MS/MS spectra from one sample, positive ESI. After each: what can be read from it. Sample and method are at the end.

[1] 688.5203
[57.0704,22%] <C4H9+>
[71.0858,18%] <C5H11+>
[73.0651,8%] <C4H9O+>
[85.1012,20%] <C6H13+>
[87.0443,9%] <C4H7O2+>
[89.0597,100%] <C4H9O2+>
[99.1173,4%]
[107.0702,4%] <C4H11O3+>
[117.0910,10%] <C6H13O2+>
[131.1766,3%]
[133.0860,40%] <C6H13O3+>
[146.9163,3%]
[177.1124,12%] <C8H17O4+>
[177.1492,3%]
[359.1748,3%]
[490.6620,4%]
[567.3046,4%]
[672.5272,4%]
Call: [M+NH4]+ of C34H70O12; a weak lead is CCCCCCCCCCCCOCCOCCOCCOCCOCCOCCOCCOCCOCCOCCOCCO or something close to it. Confidence 0.57. Elutes at 7.0 min.
Possible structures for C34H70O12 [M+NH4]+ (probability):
CCCCCCCCCCCCOCCOCCOCCOCCOCCOCCOCCOCCOCCOCCOCCO: 0.57
something else: 0.43

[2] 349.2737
[69.0702,4%] <C5H9+>
[81.0700,5%] <C6H9+>
[93.0696,4%] <C7H9+>
[95.0855,6%] <C7H11+>
[107.0854,3%] <C8H11+>
[109.0648,4%] <C7H9O+>
[109.1012,4%] <C8H13+>
[119.0853,4%] <C9H11+>
[121.1010,4%]
[123.0804,30%] <C8H11O+>
[123.1166,3%] <C9H15+>
[133.1010,3%] <C10H13+>
[149.1325,3%] <C11H17+>
[151.1116,5%] <C10H15O+>
[179.1430,39%] <C12H19O+>
[293.2108,21%] <C18H29O3+ (C4H8 lost)>
[331.2602,6%]
[349.2738,100%] <C22H37O3+ precursor>
Call: [M+H]+ of C22H36O3; a weak lead is 12,15-Epoxy-13,14-dimethyleicosa-10,12,14-trienoic acid, CCCCCc1oc(C=CCCCCCCCCC(=O)O)c(C)c1C or something close to it. Confidence 0.53. Elutes at 7.0 min.
Possible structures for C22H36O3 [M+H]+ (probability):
12,15-Epoxy-13,14-dimethyleicosa-10,12,14-trienoic acid, CCCCCc1oc(C=CCCCCCCCCC(=O)O)c(C)c1C: 0.53
something else: 0.47

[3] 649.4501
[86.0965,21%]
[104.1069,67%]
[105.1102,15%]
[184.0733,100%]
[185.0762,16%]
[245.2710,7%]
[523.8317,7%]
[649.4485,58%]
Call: Low-mass fragments fit 104.1069 C5H14NO+, 86.0965 C5H12N+. Elutes at 7.1 min.

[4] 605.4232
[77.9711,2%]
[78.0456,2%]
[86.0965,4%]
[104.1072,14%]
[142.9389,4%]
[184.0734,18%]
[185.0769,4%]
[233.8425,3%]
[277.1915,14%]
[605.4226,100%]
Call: Low-mass fragments fit 104.1072 C5H14NO+, 86.0965 C5H12N+. Elutes at 7.1 min.

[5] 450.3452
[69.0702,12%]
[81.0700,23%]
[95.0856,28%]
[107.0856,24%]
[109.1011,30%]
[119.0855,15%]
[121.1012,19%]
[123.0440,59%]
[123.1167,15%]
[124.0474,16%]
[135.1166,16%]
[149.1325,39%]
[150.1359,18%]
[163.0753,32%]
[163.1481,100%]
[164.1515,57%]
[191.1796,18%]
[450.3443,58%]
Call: Low-mass fragments fit 163.1481 C12H19+, 149.1325 C11H17+, 123.1167 C9H15+, 123.0440 C7H7O2+, 119.0855 C9H11+, 109.1011 C8H13+, 107.0856 C8H11+, 95.0856 C7H11+, 81.0700 C6H9+, 69.0702 C5H9+. Elutes at 6.9 min.

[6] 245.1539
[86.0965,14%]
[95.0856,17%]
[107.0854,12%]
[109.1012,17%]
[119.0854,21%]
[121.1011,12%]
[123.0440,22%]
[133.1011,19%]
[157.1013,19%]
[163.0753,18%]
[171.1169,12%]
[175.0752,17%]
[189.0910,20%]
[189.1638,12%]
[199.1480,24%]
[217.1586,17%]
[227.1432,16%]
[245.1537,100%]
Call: Mass differences fit H2O to 227.1432, CO to 217.1586, CH2O2 to 199.1480, C4H8 to 189.0910. Low-mass fragments fit 171.1169 C13H15+, 157.1013 C12H13+, 133.1011 C10H13+, 123.0440 C7H7O2+, 119.0854 C9H11+, 109.1012 C8H13+, 107.0854 C8H11+, 95.0856 C7H11+, 86.0965 C5H12N+. Elutes at 7.0 min.

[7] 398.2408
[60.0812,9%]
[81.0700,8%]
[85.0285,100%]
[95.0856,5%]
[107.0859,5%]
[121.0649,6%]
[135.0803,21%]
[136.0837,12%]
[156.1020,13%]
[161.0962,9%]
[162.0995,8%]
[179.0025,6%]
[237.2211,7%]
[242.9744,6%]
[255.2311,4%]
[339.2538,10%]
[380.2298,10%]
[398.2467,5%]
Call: Low-mass fragments fit 156.1020 C8H14NO2+, 135.0803 C9H11O+, 121.0649 C8H9O+, 95.0856 C7H11+, 85.0285 C4H5O2+, 81.0700 C6H9+, 60.0812 C3H10N+. Elutes at 7.1 min.

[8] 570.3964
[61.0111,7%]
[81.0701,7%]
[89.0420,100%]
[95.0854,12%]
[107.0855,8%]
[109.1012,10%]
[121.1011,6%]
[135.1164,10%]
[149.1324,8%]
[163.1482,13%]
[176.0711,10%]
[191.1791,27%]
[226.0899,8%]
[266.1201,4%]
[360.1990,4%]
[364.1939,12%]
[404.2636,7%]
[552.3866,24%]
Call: Mass differences fit H2O to 552.3866. Low-mass fragments fit 163.1482 C12H19+, 149.1324 C11H17+, 109.1012 C8H13+, 107.0855 C8H11+, 95.0854 C7H11+, 81.0701 C6H9+. Elutes at 6.9 min.

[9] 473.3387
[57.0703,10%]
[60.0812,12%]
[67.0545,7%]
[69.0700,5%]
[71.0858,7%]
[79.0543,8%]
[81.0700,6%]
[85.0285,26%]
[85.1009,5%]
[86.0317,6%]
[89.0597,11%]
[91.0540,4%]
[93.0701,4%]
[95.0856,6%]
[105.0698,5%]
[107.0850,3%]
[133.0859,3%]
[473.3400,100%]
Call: Low-mass fragments fit 133.0859 C6H13O3+, 107.0850 C8H11+, 105.0698 C8H9+, 95.0856 C7H11+, 93.0701 C7H9+, 91.0540 C7H7+, 89.0597 C4H9O2+, 85.1009 C6H13+, 85.0285 C4H5O2+, 81.0700 C6H9+, 79.0543 C6H7+, 71.0858 C5H11+, 69.0700 C5H9+, 67.0545 C5H7+, 60.0812 C3H10N+, 57.0703 C4H9+. Elutes at 7.0 min.

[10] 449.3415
[69.0702,10%] <C5H9+>
[81.0700,16%] <C6H9+>
[95.0855,25%] <C7H11+>
[107.0855,19%] <C8H11+>
[109.1012,24%] <C8H13+>
[119.0855,9%] <C9H11+>
[121.1011,19%]
[123.0440,48%] <C7H7O2+>
[123.1168,13%] <C9H15+>
[135.1167,14%]
[147.1168,9%] <C11H15+>
[149.1325,34%] <C11H17+>
[163.0753,15%] <C10H11O2+>
[163.1481,100%] <C12H19+>
[177.1636,12%] <C13H21+>
[189.0910,12%] <C12H13O2+>
[191.1792,11%] <C14H23+>
[449.3411,33%] <C31H45O2+ precursor>
Call: Tentative composition C31H45O2+. Class: Prenol lipids. Confidence 0.89. Elutes at 6.9 min.

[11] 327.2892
[57.0340,18%] <C3H5O+>
[57.0704,42%] <C4H9+>
[67.0545,11%] <C5H7+>
[69.0702,12%] <C5H9+>
[71.0859,35%] <C5H11+>
[81.0700,44%] <C6H9+>
[83.0857,18%] <C6H11+>
[85.0285,17%] <C4H5O2+>
[85.1012,21%] <C6H13+>
[95.0856,51%] <C7H11+>
[97.1012,19%] <C7H13+>
[107.0856,10%] <C8H11+>
[109.1013,29%] <C8H13+>
[121.1013,13%]
[123.0440,35%]
[123.1169,14%] <C9H15+>
[149.1325,14%] <C11H17+>
[327.2896,100%] <C20H39O3+ precursor>
Call: Likely the lipid MG 17:0 (C20H40O4, [M+H-H2O]+). Confidence 0.77. Elutes at 7.0 min.

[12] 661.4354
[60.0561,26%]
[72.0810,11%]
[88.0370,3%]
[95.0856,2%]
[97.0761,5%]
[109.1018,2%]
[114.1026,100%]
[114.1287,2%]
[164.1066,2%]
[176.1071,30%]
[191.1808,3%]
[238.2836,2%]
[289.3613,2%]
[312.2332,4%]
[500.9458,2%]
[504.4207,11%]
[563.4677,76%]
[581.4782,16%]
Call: Mass differences fit SO3 to 581.4782. Low-mass fragments fit 114.1026 C5H12N3+, 72.0810 C4H10N+. Elutes at 7.0 min.

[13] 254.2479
[55.0547,15%] <C4H7+>
[57.0704,26%] <C4H9+>
[69.0702,46%] <C5H9+>
[71.0858,17%] <C5H11+>
[81.0700,25%] <C6H9+>
[83.0856,59%] <C6H11+>
[95.0855,27%] <C7H11+>
[97.1012,48%] <C7H13+>
[100.0757,17%] <C5H10NO+>
[109.1013,15%] <C8H13+>
[111.0806,19%] <C7H11O+>
[114.0913,25%] <C6H12NO+>
[121.1010,22%]
[135.1167,28%]
[149.1325,20%]
[219.2109,47%] <C16H27+ (H2O + NH3 lost)>
[237.2213,31%] <C16H29O+ (NH3 lost)>
[254.2478,100%] <C16H32NO+ precursor>
Call: C16H32NO+; most likely C16H31NO as [M+H]+. No structure assigned. Confidence 0.75. Elutes at 7.1 min.

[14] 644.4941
[57.0704,27%] <C4H9+>
[71.0858,24%] <C5H11+>
[73.0650,7%] <C4H9O+>
[85.1013,17%] <C6H13+>
[87.0441,8%] <C4H7O2+>
[89.0598,100%] <C4H9O2+>
[97.1012,3%]
[99.1169,3%]
[107.0703,3%]
[111.1169,3%]
[117.0910,6%] <C6H13O2+>
[133.0859,42%] <C6H13O3+>
[177.1122,11%] <C8H17O4+>
[221.1387,3%]
[257.2473,6%] <C16H33O2+>
Call: [M+NH4]+ of C32H66O11; a weak lead is CCCCCCCCCCCCOCCOCCOCCOCCOCCOCCOCCOCCOCCOCCO or something close to it. Confidence 0.54. Elutes at 7.1 min.
Possible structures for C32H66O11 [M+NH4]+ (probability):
CCCCCCCCCCCCOCCOCCOCCOCCOCCOCCOCCOCCOCCOCCO: 0.54
something else: 0.46

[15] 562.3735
[60.0812,5%] <C3H10N+>
[73.0286,4%]
[86.0965,6%] <C5H12N+>
[104.1070,100%] <C5H14NO+>
[132.1018,17%] <C6H14NO2+>
[184.0733,17%] <C9H12O4+•>
[562.3728,20%] <C32H52NO7+ precursor>
Call: [M+H]+ of C32H51NO7; a weak lead is LDGCC 22:6, CCC=CCC=CCC=CCC=CCC=CCC=CCCC(=O)OCC(O)COC(OCC[N+](C)(C)C)C(=O)[O-] or something close to it. Confidence 0.65. Elutes at 6.8 min.
Possible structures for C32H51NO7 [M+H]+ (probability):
LDGCC 22:6, CCC=CCC=CCC=CCC=CCC=CCC=CCCC(=O)OCC(O)COC(OCC[N+](C)(C)C)C(=O)[O-]: 0.65
CCC=CCC=CCC=CCC=CCC=CCC=CCCC(=O)OC(CO)COC(OCC[N+](C)(C)C)C(=O)[O-] (in silico): 0.03
something else: 0.32

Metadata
Source given for the study: environmental samples
MS platform: Q Exactive
Study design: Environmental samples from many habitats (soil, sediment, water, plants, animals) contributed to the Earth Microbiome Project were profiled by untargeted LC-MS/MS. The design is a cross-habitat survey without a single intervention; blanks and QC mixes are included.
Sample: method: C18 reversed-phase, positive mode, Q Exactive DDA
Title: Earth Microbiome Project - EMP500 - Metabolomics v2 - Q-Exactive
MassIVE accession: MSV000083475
